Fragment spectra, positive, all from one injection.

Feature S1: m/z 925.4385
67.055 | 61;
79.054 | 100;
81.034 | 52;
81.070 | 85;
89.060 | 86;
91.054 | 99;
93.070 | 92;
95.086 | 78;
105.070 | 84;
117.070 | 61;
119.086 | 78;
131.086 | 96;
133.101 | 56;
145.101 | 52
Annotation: Fragments with one fitting formula: 145.101 C11H13+, 131.086 C10H11+, 119.086 C9H11+, 117.070 C9H9+, 105.070 C8H9+, 95.086 C7H11+, 93.070 C7H9+, 91.054 C7H7+, 89.060 C4H9O2+, 81.070 C6H9+, 81.034 C5H5O+, 79.054 C6H7+, 67.055 C5H7+. Eluted at 6.3 min.

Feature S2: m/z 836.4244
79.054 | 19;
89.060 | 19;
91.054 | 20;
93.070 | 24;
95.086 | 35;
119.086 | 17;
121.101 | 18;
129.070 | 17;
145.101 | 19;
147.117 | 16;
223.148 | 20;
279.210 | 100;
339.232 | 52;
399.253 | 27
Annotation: Fragments with one fitting formula: 147.117 C11H15+, 145.101 C11H13+, 129.070 C10H9+, 121.101 C9H13+, 119.086 C9H11+, 95.086 C7H11+, 93.070 C7H9+, 91.054 C7H7+, 89.060 C4H9O2+, 79.054 C6H7+. Eluted at 6.4 min.

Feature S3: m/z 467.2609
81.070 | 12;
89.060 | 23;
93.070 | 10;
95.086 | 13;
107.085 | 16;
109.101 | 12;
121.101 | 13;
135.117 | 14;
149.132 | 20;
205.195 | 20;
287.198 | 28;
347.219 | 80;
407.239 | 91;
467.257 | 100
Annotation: Candidate ion formulas, none certain: C23H40NaO8+ 0.20. Precursor loses C2H4O2 to 407.239, C6H12O6 to 287.198. Fragments with one fitting formula: 149.132 C11H17+, 135.117 C10H15+, 121.101 C9H13+, 109.101 C8H13+, 107.085 C8H11+, 95.086 C7H11+, 93.070 C7H9+, 89.060 C4H9O2+, 81.070 C6H9+. Eluted at 6.4 min.

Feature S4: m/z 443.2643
55.055 | 9 C4H7+;
67.055 | 11 C5H7+;
69.070 | 14 C5H9+;
81.070 | 13 C6H9+;
91.054 | 21 C7H7+;
93.070 | 9 C7H9+;
95.085 | 18 C7H11+;
105.070 | 25 C8H9+;
109.101 | 10 C8H13+;
119.085 | 38 C9H11+;
133.101 | 29;
147.117 | 46 C11H15+;
161.132 | 16 C12H17+;
203.179 | 100 C15H23+
Annotation: Likely formula C23H38O8 ([M+H]+, ion C23H39O8+). Eluted at 6.4 min.
Candidates for C23H38O8 [M+H]+, with the chance of each: Cochliobolin E, CC(=O)OCC1C2C(COC3OC(CO)C(O)C(O)C3O)=C(C)C1(C)CCC2C(C)C: 0.20 | not listed: 0.80

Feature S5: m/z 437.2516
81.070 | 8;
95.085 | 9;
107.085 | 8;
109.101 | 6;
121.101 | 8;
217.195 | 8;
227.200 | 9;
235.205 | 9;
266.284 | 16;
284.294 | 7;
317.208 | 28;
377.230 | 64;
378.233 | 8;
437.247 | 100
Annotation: Precursor loses C2H4O2 to 377.230. Fragments with one fitting formula: 121.101 C9H13+, 109.101 C8H13+, 107.085 C8H11+, 95.085 C7H11+, 81.070 C6H9+. Eluted at 6.4 min.

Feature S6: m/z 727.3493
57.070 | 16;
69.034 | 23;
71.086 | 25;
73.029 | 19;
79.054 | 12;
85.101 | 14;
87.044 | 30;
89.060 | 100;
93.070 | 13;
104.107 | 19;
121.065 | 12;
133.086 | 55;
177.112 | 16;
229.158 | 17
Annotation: Candidate ion formulas, none certain: C31H55N2O17+ 0.40. Fragments with one fitting formula: 121.065 C8H9O+, 104.107 C5H14NO+, 93.070 C7H9+, 89.060 C4H9O2+, 87.044 C4H7O2+, 85.101 C6H13+, 79.054 C6H7+, 73.029 C3H5O2+, 71.086 C5H11+, 69.034 C4H5O+, 57.070 C4H9+. Eluted at 6.4 min.

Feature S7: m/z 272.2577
57.070 | 5 C4H9+;
62.060 | 16 C2H8NO+;
71.086 | 3;
87.044 | 8 C4H7O2+ (loss of C12H27N);
95.085 | 6 C7H11+ (loss of C9H23NO2);
212.237 | 13 C14H30N+ (loss of C2H4O2);
230.248 | 100 C14H32NO+ (loss of C2H2O);
231.251 | 7;
254.247 | 14 C16H32NO+ (loss of H2O);
272.258 | 39 precursor
Annotation: Tentatively N-dodecyl-N-(2-hydroxyethyl)acetamide, CCCCCCCCCCCCN(CCO)C(C)=O or a related isomer (C16H33NO2, [M+H]+). Class: Carboxylic acids and derivatives. Eluted at 6.4 min.
Candidates for C16H33NO2 [M+H]+, with the chance of each: N-dodecyl-N-(2-hydroxyethyl)acetamide, CCCCCCCCCCCCN(CCO)C(C)=O: 0.67 | not listed: 0.33

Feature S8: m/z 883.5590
71.086 | 7 C5H11+;
73.065 | 4 C4H9O+;
85.101 | 4 C6H13+;
87.044 | 18 C4H7O2+;
89.060 | 37 C4H9O2+;
93.070 | 3 C7H9+;
103.038 | 3 C4H7O3+;
120.066 | 9;
133.086 | 19;
227.201 | 14 C14H27O2+;
228.204 | 17;
229.207 | 7;
683.385 | 8 C30H60NaO15+;
883.560 | 100 precursor
Annotation: Tentatively CCCCCCCCCCCC(=O)OCCOCCOCCOCCOCCOCCOCCOCCOCCOCCOCCOCCOCCOCCOCCO or a related isomer (C42H84O17, [M+Na]+). Eluted at 6.5 min.
Candidates for C42H84O17 [M+Na]+, with the chance of each: CCCCCCCCCCCC(=O)OCCOCCOCCOCCOCCOCCOCCOCCOCCOCCOCCOCCOCCOCCOCCO: 0.68 | not listed: 0.32

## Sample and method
Species: Homo sapiens
Mass spectrometer: Q Exactive
Study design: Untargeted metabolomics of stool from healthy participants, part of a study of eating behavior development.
Method: C18 RP-UHPLC, Q Exactive, positive mode
Material: stool
Clinical group: healthy
Extract: ethanol-water (9:1)
Data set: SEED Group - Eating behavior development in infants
